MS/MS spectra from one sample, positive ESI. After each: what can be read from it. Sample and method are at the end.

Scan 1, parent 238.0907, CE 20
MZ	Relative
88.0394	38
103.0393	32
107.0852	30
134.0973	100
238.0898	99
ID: Ion formula probably C12H16NO2S+. The call may need more than this one scan. Observed at 4.7 min.
Structure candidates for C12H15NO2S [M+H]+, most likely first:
2-(3,5-dimethylphenyl)-1,3-thiazolidine-4-carboxylic acid, Cc1cc(C)cc(C2NC(C(=O)O)CS2)c1: 0.14
2-(3,4-dimethylphenyl)-1,3-thiazolidine-4-carboxylic acid, Cc1ccc(C2NC(C(=O)O)CS2)cc1C: 0.12
not listed: 0.74
Peak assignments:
88.0394 = C3H6NO2+
107.0852 = C8H11+
134.0973 = C9H12N+
238.0898 = C12H16NO2S+ precursor

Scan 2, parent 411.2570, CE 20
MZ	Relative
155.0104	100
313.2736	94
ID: Likely the lipid LPA 16:0 (C19H39O7P, [M+H]+). Observed at 4.8 min.
Peak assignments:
155.0104 = C3H8O5P+
313.2736 = C19H37O3+

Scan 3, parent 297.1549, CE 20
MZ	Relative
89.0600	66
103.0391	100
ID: Ion formula C12H25O8+; adduct and structure open. Observed at 4.7 min.
Peak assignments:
89.0600 = C4H9O2+
103.0391 = C4H7O3+

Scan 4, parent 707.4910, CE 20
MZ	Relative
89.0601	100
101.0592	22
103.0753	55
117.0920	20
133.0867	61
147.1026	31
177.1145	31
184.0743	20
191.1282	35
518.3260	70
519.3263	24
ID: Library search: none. Tentative formulas, best first: C37H72O10P+ 0.19. By mass alone: 89.0601 C4H9O2+. Commonly read as 89.0601 (polyethylene glycol unit), though other structures fit. The spectrum may be mixed. Observed at 4.7 min.

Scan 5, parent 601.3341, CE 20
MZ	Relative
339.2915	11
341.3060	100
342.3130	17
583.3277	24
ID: Likely the lipid LPI 18:0 (C27H53O12P, [M+H]+). This scan alone may not settle the call. Observed at 4.8 min.
Peak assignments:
339.2915 = C21H39O3+
341.3060 = C21H41O3+
583.3277 = C27H52O11P+

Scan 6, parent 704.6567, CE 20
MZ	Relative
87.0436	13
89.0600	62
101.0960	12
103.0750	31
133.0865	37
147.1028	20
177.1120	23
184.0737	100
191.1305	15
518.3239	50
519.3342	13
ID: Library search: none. No formula scored well. By mass alone: 89.0600 C4H9O2+, 87.0436 C4H7O2+. Commonly read as 89.0600 (polyethylene glycol unit), though other structures fit. The spectrum may be mixed. Observed at 4.7 min.

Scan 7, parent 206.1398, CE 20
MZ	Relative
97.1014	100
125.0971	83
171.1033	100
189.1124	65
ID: [M+NH4]+ of C9H16O4; best candidate, uncertain: Azelaic acid, O=C(O)CCCCCCCC(=O)O. Likely class: Fatty Acyls. Observed at 4.8 min.
Structure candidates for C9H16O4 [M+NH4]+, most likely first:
Azelaic acid, O=C(O)CCCCCCCC(=O)O: 0.68
Nonate, CCCCCC(CC(=O)O)C(=O)O: 0.05
not listed: 0.27
Peak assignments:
97.1014 = C7H13+
125.0971 = C8H13O+
171.1033 = C9H15O3+
189.1124 = C9H17O4+

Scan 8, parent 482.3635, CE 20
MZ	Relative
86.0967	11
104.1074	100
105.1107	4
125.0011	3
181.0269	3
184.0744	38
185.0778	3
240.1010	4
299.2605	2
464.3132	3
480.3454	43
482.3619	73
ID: Likely the lipid LPC O-16:0 (C24H52NO6P, [M+H]+). Observed at 4.7 min.
Peak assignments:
86.0967 = C5H12N+
104.1074 = C5H14NO+
482.3619 = C24H53NO6P+ precursor

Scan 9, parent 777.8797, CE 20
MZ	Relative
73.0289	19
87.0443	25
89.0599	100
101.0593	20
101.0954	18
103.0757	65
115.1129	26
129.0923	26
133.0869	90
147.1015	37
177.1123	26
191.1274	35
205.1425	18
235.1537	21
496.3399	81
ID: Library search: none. No formula scored well. By mass alone: 89.0599 C4H9O2+, 87.0443 C4H7O2+, 73.0289 C3H5O2+. Commonly read as 89.0599 (polyethylene glycol unit), though other structures fit. The spectrum may be mixed. Observed at 4.9 min.

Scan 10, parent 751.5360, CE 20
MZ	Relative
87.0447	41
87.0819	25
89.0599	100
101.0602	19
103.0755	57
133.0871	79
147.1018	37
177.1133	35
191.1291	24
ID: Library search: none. Tentative formulas, best first: C43H75O10+ 0.22. By mass alone: 89.0599 C4H9O2+, 87.0447 C4H7O2+. Commonly read as 89.0599 (polyethylene glycol unit), though other structures fit. The spectrum may be mixed. Observed at 4.8 min.

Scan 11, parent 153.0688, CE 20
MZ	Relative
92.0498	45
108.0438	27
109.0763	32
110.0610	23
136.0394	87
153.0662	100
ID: Ion C7H9N2O2+, likely [M+H]+ of C7H8N2O2; structure open. Observed at 4.7 min.
Structure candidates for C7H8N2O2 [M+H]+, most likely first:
N1-Methyl-4-pyridone-3-carboxamide, Cn1ccc(=O)c(C(N)=O)c1: 0.24
not listed: 0.76
Peak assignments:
92.0498 = C6H6N+
108.0438 = C6H6NO+
109.0763 = C6H9N2+
110.0610 = C6H8NO+
136.0394 = C7H6NO2+
153.0662 = C7H9N2O2+ precursor

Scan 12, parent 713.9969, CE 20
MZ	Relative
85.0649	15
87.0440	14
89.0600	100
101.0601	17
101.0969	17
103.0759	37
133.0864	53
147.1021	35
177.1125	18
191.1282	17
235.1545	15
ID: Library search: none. No formula scored well. By mass alone: 89.0600 C4H9O2+, 87.0440 C4H7O2+. Commonly read as 89.0600 (polyethylene glycol unit), though other structures fit. The spectrum may be mixed. Observed at 4.9 min.

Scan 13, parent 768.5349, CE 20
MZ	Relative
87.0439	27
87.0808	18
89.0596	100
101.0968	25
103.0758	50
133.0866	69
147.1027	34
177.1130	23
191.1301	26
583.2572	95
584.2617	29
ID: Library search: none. No formula scored well. By mass alone: 89.0596 C4H9O2+, 87.0439 C4H7O2+. Commonly read as 89.0596 (polyethylene glycol unit), though other structures fit. The spectrum may be mixed. Observed at 4.8 min.

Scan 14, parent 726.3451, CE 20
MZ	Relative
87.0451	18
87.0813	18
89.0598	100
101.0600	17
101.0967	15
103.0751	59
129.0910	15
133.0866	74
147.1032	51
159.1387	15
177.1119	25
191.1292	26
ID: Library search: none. No formula scored well. By mass alone: 89.0598 C4H9O2+, 87.0451 C4H7O2+. Commonly read as 89.0598 (polyethylene glycol unit), though other structures fit. The spectrum may be mixed. Observed at 4.9 min.

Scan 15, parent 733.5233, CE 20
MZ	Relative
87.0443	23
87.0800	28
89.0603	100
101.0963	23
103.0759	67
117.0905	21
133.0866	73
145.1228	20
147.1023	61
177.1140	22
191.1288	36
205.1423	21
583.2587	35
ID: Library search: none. Tentative formulas, best first: C43H73O9+ 0.15. By mass alone: 89.0603 C4H9O2+, 87.0443 C4H7O2+. Commonly read as 89.0603 (polyethylene glycol unit), though other structures fit. The spectrum may be mixed. Observed at 4.7 min.

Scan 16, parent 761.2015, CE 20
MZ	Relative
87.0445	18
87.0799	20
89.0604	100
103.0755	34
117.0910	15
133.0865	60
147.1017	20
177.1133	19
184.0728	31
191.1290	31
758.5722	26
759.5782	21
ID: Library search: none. No formula scored well. By mass alone: 89.0604 C4H9O2+, 87.0445 C4H7O2+. Commonly read as 89.0604 (polyethylene glycol unit), though other structures fit. The spectrum may be mixed. Observed at 4.7 min.

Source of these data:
Species: Homo sapiens
Acquired on: Bruker Impact II QqTOF
Preparation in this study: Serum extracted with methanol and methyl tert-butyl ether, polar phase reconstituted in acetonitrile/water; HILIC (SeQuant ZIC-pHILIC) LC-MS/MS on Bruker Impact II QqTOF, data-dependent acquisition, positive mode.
Material: serum
Method: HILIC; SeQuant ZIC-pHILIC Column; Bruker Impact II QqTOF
Clinical group: compensated NAFLD-related cirrhosis
Sample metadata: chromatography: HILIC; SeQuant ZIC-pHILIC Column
Project: Cirrhosis-related metabolomics study
